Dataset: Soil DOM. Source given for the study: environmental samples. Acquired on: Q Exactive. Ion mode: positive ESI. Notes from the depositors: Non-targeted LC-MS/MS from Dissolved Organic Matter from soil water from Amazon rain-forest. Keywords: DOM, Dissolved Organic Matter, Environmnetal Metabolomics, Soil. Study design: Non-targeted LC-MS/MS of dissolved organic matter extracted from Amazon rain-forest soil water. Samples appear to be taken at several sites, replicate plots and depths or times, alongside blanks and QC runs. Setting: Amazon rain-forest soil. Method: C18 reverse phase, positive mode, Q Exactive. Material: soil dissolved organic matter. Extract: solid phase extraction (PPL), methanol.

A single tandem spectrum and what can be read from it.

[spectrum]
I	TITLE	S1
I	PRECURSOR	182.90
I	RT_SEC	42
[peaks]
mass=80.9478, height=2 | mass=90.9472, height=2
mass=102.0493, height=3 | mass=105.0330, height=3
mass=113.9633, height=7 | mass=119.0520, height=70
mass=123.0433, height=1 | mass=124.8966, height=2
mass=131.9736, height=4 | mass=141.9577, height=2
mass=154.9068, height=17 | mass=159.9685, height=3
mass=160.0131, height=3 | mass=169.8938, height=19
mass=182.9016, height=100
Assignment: Likely inorganic or metal-containing ion. A better scan would help confirm this. (p = 0.78)
